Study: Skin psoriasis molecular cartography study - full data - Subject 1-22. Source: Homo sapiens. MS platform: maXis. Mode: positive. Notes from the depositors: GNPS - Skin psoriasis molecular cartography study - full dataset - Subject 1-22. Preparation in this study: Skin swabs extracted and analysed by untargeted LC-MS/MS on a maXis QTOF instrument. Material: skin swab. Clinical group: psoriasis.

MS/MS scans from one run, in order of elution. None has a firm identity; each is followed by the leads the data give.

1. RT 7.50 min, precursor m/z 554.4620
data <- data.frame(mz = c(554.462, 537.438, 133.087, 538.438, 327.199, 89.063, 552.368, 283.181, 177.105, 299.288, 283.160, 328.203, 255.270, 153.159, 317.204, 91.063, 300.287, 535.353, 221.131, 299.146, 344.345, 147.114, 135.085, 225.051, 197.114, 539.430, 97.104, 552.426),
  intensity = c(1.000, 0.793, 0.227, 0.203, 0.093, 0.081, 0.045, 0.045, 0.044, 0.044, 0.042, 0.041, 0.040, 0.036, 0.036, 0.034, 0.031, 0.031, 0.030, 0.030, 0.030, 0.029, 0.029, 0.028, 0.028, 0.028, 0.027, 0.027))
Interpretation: Ion formula probably C29H64NO8+. Another ion of the same compound would help confirm this.
Assigned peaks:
  554.462 C29H64NO8+ (precursor)
  537.438 C29H61O8+ loss of NH3
  327.199 C14H31O8+

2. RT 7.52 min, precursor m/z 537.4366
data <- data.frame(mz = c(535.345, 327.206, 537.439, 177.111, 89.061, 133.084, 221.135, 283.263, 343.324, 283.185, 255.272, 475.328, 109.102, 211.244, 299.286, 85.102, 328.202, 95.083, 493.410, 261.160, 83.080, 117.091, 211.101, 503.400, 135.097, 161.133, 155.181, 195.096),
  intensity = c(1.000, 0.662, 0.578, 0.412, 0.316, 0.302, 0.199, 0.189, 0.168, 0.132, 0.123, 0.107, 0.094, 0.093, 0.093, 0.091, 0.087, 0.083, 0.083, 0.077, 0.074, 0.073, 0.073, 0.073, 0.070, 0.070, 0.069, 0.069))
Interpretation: The ion is C29H61O8+. This scan alone may not settle the call.

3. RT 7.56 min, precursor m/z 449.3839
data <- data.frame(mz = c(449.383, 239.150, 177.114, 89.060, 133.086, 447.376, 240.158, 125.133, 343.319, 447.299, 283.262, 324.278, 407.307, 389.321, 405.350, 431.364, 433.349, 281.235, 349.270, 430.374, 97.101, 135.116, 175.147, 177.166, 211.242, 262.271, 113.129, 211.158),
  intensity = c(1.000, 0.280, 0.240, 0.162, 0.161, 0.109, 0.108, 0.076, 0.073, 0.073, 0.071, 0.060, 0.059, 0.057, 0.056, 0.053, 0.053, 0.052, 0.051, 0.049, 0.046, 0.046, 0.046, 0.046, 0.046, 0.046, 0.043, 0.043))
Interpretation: Likely formula C25H52O6 ([M+H]+, ion C25H53O6+).

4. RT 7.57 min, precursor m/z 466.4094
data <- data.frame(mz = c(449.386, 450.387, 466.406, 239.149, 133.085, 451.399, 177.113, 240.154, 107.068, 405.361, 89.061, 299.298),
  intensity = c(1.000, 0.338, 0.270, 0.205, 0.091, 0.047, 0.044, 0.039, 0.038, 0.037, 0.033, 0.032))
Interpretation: Ion formula probably C25H56NO6+. Another ion of the same compound would help confirm this.
Assigned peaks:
  466.406 C25H56NO6+ (precursor)
  449.386 C25H53O6+ loss of NH3
  239.149 C10H23O6+

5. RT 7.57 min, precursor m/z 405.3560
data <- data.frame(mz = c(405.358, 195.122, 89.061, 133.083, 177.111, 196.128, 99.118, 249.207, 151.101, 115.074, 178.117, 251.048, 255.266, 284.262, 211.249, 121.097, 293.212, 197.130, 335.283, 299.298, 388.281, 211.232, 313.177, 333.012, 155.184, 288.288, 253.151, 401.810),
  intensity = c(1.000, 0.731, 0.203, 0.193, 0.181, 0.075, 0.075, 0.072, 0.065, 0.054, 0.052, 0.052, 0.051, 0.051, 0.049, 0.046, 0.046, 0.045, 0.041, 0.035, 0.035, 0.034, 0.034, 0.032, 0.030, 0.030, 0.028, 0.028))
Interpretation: Likely formula C23H48O5 ([M+H]+, ion C23H49O5+). This scan alone may not settle the call.
Possible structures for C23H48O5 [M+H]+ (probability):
  2-[2-[2-(2-pentadecoxyethoxy)ethoxy]ethoxy]ethanol, CCCCCCCCCCCCCCCOCCOCCOCCOCCO (25%)
  2-[2-[2-(4-tridecoxybutoxy)ethoxy]ethoxy]ethanol, CCCCCCCCCCCCCOCCCCOCCOCCOCCO (4%)
  1-[2-[2-[2-(2-pentoxyethoxy)ethoxy]ethoxy]ethoxy]decane, CCCCCCCCCCOCCOCCOCCOCCOCCCCC (4%)
  1-[2-[2-[2-(2-heptoxyethoxy)ethoxy]ethoxy]ethoxy]octane, CCCCCCCCOCCOCCOCCOCCOCCCCCCC (3%)
  2-[2-[2-(2-pentadecan-8-yloxyethoxy)ethoxy]ethoxy]ethanol, CCCCCCCC(CCCCCCC)OCCOCCOCCOCCO (3%)
  none of these (61%)
Assigned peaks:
  405.358 C23H49O5+ (precursor)
  255.266 C17H35O+
  249.207 C13H29O4+
  195.122 C8H19O5+
  99.118 C7H15+

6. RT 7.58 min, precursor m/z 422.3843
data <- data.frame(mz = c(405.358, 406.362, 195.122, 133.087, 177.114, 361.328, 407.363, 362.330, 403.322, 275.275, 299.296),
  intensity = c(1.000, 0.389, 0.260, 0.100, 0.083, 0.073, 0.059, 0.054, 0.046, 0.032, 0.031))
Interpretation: [M+NH4]+ of C23H48O5; a weak lead is 2-[2-[2-(2-pentadecoxyethoxy)ethoxy]ethoxy]ethanol, CCCCCCCCCCCCCCCOCCOCCOCCOCCO or something close to it. Class: Organooxygen compounds.
Possible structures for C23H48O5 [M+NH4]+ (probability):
  2-[2-[2-(2-pentadecoxyethoxy)ethoxy]ethoxy]ethanol, CCCCCCCCCCCCCCCOCCOCCOCCOCCO (63%)
  none of these (37%)
Assigned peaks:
  405.358 C23H49O5+ loss of NH3
  361.328 C21H45O4+ loss of C2H7NO
  195.122 C8H19O5+

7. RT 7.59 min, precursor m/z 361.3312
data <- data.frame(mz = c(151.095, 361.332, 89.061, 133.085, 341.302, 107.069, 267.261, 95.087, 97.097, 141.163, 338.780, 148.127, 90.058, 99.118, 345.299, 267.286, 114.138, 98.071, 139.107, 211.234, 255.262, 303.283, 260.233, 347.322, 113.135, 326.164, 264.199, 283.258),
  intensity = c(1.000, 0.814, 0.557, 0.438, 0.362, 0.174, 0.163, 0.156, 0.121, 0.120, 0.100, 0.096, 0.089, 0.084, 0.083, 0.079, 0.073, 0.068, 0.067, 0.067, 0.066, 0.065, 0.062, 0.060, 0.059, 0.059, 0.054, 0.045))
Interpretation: Likely formula C21H44O4 ([M+H]+, ion C21H45O4+).

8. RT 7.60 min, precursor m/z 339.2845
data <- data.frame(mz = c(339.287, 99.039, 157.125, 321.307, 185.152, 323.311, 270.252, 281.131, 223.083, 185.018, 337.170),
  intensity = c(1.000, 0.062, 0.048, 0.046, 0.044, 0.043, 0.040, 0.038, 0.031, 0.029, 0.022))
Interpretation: Ion formula probably C19H40NaO3+. Another ion of the same compound would help confirm this.

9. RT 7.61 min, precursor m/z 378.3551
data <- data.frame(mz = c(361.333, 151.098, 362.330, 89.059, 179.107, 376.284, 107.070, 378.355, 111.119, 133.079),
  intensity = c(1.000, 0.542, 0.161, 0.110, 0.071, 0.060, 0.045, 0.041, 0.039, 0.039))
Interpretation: Likely formula C21H44O4 ([M+NH4]+, ion C21H48NO4+). This scan alone may not settle the call.
Possible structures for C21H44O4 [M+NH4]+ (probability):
  2-[2-(2-pentadecoxyethoxy)ethoxy]ethanol, CCCCCCCCCCCCCCCOCCOCCOCCO (30%)
  none of these (70%)
Assigned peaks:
  378.355 C21H48NO4+ (precursor)
  361.333 C21H45O4+ loss of NH3
  107.070 C4H11O3+

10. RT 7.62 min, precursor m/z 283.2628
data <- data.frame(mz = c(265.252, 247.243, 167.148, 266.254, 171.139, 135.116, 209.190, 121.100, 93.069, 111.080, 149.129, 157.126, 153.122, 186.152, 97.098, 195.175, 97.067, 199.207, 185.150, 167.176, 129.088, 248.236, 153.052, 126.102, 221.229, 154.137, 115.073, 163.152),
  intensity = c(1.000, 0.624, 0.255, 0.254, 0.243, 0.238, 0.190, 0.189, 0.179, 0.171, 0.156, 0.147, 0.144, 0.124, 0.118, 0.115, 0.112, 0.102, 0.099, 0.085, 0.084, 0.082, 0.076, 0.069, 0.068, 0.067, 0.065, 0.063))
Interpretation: Likely formula C18H34O2 ([M+H]+, ion C18H35O2+). Class: Fatty Acyls.
Assigned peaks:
  265.252 C18H33O+ loss of H2O
  247.243 C18H31+ loss of 2 H2O
  209.190 C14H25O+ loss of C4H10O
  199.207 C13H27O+ loss of C5H8O
  195.175 C13H23O+ loss of C5H12O
  135.116 C10H15+
  121.100 C9H13+
  111.080 C7H11O+
  93.069 C7H9+

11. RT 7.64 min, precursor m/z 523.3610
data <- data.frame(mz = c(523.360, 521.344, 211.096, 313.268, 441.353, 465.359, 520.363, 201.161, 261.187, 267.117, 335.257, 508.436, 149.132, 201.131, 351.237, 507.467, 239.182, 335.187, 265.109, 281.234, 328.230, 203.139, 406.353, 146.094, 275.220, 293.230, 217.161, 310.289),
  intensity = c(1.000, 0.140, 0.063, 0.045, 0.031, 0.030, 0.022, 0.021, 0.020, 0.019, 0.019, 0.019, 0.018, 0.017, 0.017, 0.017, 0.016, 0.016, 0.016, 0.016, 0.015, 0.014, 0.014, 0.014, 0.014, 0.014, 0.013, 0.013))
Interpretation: Ion formula probably C28H52NaO7+. This scan alone may not settle the call.

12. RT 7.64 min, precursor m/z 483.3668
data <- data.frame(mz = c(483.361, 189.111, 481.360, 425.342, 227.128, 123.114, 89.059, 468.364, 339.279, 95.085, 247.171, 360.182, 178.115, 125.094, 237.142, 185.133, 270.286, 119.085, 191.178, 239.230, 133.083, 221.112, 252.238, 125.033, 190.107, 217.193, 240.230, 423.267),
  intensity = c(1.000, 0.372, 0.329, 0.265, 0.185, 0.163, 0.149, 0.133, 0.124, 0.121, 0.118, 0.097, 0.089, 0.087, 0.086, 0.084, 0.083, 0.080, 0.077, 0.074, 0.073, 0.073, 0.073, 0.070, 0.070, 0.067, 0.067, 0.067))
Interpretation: Fragments with one fitting formula: 119.085 C9H11+, 95.085 C7H11+, 89.059 C4H9O2+. Commonly read as 89.059 (polyethylene glycol unit), though other structures fit.

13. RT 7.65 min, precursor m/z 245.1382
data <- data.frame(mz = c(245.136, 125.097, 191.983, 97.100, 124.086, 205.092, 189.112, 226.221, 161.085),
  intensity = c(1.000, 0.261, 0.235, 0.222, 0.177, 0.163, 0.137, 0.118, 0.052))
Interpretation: The ion is C12H21O5+. Possibly formed in the source.

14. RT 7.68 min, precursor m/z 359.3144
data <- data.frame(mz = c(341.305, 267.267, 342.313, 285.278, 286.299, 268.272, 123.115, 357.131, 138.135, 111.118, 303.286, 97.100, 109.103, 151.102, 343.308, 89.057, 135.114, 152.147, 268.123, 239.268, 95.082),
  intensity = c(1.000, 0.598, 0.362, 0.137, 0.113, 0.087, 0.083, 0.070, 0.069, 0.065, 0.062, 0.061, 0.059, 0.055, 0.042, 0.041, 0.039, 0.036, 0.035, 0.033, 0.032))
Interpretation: Probably MG 18:0, C21H42O4, as [M+H]+. This scan alone may not settle the call.
Assigned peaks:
  341.305 C21H41O3+ loss of H2O
  285.278 C18H37O2+ loss of C3H6O2
  267.267 C18H35O+ loss of C3H8O3
  97.100 C7H13+

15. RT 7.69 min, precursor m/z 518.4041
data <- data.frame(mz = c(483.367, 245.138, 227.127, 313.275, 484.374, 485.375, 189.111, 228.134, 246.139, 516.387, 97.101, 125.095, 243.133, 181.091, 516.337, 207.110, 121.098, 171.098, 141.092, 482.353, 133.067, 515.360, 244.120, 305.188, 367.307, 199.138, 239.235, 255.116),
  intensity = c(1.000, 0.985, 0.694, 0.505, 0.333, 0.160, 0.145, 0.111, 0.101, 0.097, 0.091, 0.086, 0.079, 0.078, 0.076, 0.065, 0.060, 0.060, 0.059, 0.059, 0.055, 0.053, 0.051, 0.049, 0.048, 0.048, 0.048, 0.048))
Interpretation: Ion formula probably C28H56NO7+.
Assigned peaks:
  483.367 C28H51O6+ loss of H2O + NH3
  313.275 C19H37O3+
  245.138 C12H21O5+
  239.235 C16H31O+
  227.127 C12H19O4+
  189.111 C9H17O4+
  141.092 C8H13O2+
  125.095 C8H13O+
  97.101 C7H13+

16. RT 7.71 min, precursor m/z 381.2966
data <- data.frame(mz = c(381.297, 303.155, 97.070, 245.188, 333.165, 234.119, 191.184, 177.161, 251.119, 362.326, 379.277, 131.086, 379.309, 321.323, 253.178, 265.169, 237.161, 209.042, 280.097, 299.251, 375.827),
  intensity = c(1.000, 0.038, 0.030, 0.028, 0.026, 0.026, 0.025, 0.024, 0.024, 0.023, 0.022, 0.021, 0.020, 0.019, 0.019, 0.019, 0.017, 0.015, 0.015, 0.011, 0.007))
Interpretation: The ion is C21H42NaO4+. Another ion of the same compound would help confirm this.

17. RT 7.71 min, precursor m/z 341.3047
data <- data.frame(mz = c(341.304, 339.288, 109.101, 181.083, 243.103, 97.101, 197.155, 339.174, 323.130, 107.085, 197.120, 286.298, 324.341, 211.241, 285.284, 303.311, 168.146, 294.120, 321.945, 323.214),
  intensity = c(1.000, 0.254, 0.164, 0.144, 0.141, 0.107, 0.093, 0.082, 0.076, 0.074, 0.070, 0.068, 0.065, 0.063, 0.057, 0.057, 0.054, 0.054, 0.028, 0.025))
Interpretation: Ion formula probably C21H41O3+.

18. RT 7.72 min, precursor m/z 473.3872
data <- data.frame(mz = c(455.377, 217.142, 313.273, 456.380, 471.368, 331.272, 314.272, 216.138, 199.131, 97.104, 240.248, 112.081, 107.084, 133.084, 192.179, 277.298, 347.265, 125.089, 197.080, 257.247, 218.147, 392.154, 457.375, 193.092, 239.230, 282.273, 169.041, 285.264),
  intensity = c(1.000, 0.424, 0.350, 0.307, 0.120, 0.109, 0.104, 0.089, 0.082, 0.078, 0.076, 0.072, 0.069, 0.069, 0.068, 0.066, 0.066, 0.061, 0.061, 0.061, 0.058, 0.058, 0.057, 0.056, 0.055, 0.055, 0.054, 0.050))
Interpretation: Ion formula probably C27H53O6+. This scan alone may not settle the call.

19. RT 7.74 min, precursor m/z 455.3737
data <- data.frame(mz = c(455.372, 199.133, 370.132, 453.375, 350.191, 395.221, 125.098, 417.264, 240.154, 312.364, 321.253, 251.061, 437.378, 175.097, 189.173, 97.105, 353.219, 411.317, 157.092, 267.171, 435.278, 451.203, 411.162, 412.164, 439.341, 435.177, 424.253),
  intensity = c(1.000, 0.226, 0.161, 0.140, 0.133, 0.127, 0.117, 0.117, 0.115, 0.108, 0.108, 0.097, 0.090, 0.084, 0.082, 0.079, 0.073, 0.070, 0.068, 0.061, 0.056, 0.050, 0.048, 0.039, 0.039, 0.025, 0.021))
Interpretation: The ion is C27H51O5+. Another ion of the same compound would help confirm this.
